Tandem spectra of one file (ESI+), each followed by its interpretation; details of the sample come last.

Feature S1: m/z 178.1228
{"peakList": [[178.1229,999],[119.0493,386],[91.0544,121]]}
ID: Ion formula C11H16NO+; adduct and structure open. Estimated probability 1.00. RT 177 s.
Peak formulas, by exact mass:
  91.0544 C7H7+
  119.0493 C8H7O+
  178.1229 C11H16NO+ precursor
Chance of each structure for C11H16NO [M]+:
  trimethyl(phenacyl)azanium, C[N+](C)(C)CC(=O)c1ccccc1 (0.28)
  (2-formylphenyl)methyl-trimethylazanium, C[N+](C)(C)Cc1ccccc1C=O (0.18)
  [(E)-2-(4-hydroxyphenyl)ethenyl]-trimethylazanium, C[N+](C)(C)C=Cc1ccc(O)cc1 (0.13)
  trimethyl-(4-methylbenzoyl)azanium, Cc1ccc(C(=O)[N+](C)(C)C)cc1 (0.05)
  not listed (0.36)

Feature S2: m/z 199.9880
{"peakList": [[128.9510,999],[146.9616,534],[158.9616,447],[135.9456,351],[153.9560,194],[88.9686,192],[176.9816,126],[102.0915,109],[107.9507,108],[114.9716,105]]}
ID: Reads as inorganic or metal-containing ion. Estimated probability 0.80. RT 180 s.

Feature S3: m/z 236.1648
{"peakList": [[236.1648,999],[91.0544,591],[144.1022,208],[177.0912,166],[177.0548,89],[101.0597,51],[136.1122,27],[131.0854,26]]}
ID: Ion C14H22NO2+, likely [M]+ of C14H22NO2; structure open. Estimated probability 0.76. RT 180 s.
Peak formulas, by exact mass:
  91.0544 C7H7+
  101.0597 C5H9O2+
  131.0854 C10H11+
  136.1122 C9H14N+
  144.1022 C7H14NO2+
  177.0912 C11H13O2+
  236.1648 C14H22NO2+ precursor
Chance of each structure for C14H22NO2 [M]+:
  trimethyl-(4-oxo-4-phenylmethoxybutyl)azanium, C[N+](C)(C)CCCC(=O)OCc1ccccc1 (0.30)
  CC(C[N+](C)(C)C)OC(=O)Cc1ccccc1 (in silico) (0.06)
  not listed (0.64)

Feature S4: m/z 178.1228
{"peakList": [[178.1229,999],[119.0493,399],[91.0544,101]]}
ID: Ion formula C11H16NO+; adduct and structure open. Estimated probability 1.00. RT 183 s.
Peak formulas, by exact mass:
  91.0544 C7H7+
  119.0493 C8H7O+
  178.1229 C11H16NO+ precursor

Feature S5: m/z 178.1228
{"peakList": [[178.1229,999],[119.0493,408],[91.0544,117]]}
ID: Ion formula C11H16NO+; adduct and structure open. Estimated probability 1.00. RT 188 s.
Peak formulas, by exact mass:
  91.0544 C7H7+
  119.0493 C8H7O+
  178.1229 C11H16NO+ precursor

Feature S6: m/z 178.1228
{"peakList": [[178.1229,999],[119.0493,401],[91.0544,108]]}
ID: Ion formula C11H16NO+; adduct and structure open. Estimated probability 1.00. RT 193 s.
Peak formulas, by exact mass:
  91.0544 C7H7+
  119.0493 C8H7O+
  178.1229 C11H16NO+ precursor

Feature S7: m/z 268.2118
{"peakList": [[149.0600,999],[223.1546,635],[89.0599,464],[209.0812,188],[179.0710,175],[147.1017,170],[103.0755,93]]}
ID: Best ion formula, uncertain: C12H30NO5+. This spectrum alone may not be enough to confirm it. RT 193 s.

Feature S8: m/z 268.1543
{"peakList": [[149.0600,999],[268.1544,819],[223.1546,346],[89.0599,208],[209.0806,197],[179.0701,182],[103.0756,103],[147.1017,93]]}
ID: Best ion formula, uncertain: C14H22NO4+. Estimated probability 0.84. RT 194 s.
Peak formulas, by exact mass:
  103.0756 C5H11O2+
  147.1017 C7H15O3+
  149.0600 C9H9O2+
  179.0701 C10H11O3+
  209.0806 C11H13O4+
  268.1544 C14H22NO4+ precursor

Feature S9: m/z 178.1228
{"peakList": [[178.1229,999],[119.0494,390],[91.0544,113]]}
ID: Ion formula C11H16NO+; adduct and structure open. Estimated probability 1.00. RT 199 s.
Peak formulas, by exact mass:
  91.0544 C7H7+
  119.0494 C8H7O+
  178.1229 C11H16NO+ precursor

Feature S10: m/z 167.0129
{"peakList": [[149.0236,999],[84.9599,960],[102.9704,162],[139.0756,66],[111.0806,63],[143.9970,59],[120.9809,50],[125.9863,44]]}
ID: Reads as inorganic or metal-containing ion. This scan alone may not settle the call. Estimated probability 0.78. RT 201 s.

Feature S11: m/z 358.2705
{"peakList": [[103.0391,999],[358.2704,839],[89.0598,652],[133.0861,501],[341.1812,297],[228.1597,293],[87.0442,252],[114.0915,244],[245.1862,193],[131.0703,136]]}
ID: [M+H]+ of C18H35N3O4; best candidate, uncertain: 6-[6-(6-aminohexanoylamino)hexanoylamino]hexanoic acid, NCCCCCC(=O)NCCCCCC(=O)NCCCCCC(=O)O. Estimated probability 0.51. RT 204 s.
Peak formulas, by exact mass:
  87.0442 C4H7O2+
  103.0391 C4H7O3+
  114.0915 C6H12NO+
  131.0703 C6H11O3+
  228.1597 C12H22NO3+
  245.1862 C12H25N2O3+
  358.2704 C18H36N3O4+ precursor
Chance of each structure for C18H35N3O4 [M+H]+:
  6-[6-(6-aminohexanoylamino)hexanoylamino]hexanoic acid, NCCCCCC(=O)NCCCCCC(=O)NCCCCCC(=O)O (0.51)
  not listed (0.49)

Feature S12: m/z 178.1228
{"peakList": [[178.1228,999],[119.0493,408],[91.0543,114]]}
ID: Ion formula C11H16NO+; adduct and structure open. Estimated probability 1.00. RT 205 s.
Peak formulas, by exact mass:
  91.0543 C7H7+
  119.0493 C8H7O+
  178.1228 C11H16NO+ precursor

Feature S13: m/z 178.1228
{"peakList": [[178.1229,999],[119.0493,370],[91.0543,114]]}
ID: Ion formula C11H16NO+; adduct and structure open. Estimated probability 1.00. RT 210 s.
Peak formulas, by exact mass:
  91.0543 C7H7+
  119.0493 C8H7O+
  178.1229 C11H16NO+ precursor
Chance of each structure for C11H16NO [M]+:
  trimethyl(phenacyl)azanium, C[N+](C)(C)CC(=O)c1ccccc1 (0.28)
  (2-formylphenyl)methyl-trimethylazanium, C[N+](C)(C)Cc1ccccc1C=O (0.18)
  [(E)-2-(4-hydroxyphenyl)ethenyl]-trimethylazanium, C[N+](C)(C)C=Cc1ccc(O)cc1 (0.13)
  trimethyl-(4-methylbenzoyl)azanium, Cc1ccc(C(=O)[N+](C)(C)C)cc1 (0.05)
  not listed (0.36)

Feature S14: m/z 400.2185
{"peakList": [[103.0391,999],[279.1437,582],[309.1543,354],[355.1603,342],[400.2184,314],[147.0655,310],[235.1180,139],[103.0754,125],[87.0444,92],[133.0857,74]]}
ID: Ion C16H34NO10+, likely [M+NH4]+ of C16H30O10; structure open. Estimated probability 0.80. RT 212 s.
Peak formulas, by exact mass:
  87.0444 C4H7O2+
  103.0391 C4H7O3+
  103.0754 C5H11O2+
  133.0857 C6H13O3+
  147.0655 C6H11O4+
  235.1180 C10H19O6+
  279.1437 C12H23O7+
  309.1543 C13H25O8+
  355.1603 C14H27O10+
  400.2184 C16H34NO10+ precursor
Chance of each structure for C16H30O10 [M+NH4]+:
  CCOC(=O)COCCOCCOCCOCCOCCOCC(=O)O (in silico) (0.16)
  COC(=O)COCCOCCOCCOCCOCCOCC(=O)OC (0.04)
  COC(=O)CCOCCOCCOCCOCCOCCOCC(=O)O (0.04)
  not listed (0.76)

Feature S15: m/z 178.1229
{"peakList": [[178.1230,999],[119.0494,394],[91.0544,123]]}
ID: Ion formula C11H16NO+; adduct and structure open. Estimated probability 1.00. RT 216 s.
Peak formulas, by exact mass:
  91.0544 C7H7+
  119.0494 C8H7O+
  178.1230 C11H16NO+ precursor
Chance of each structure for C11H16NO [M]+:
  trimethyl(phenacyl)azanium, C[N+](C)(C)CC(=O)c1ccccc1 (0.28)
  (2-formylphenyl)methyl-trimethylazanium, C[N+](C)(C)Cc1ccccc1C=O (0.18)
  [(E)-2-(4-hydroxyphenyl)ethenyl]-trimethylazanium, C[N+](C)(C)C=Cc1ccc(O)cc1 (0.13)
  trimethyl-(4-methylbenzoyl)azanium, Cc1ccc(C(=O)[N+](C)(C)C)cc1 (0.05)
  not listed (0.36)

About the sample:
MS platform: Q-Exactive
Sample metadata: method: Q-Exactive LC-MS/MS; run type: blank
Title: DOM Scripps Pier - 02162016
Keywords: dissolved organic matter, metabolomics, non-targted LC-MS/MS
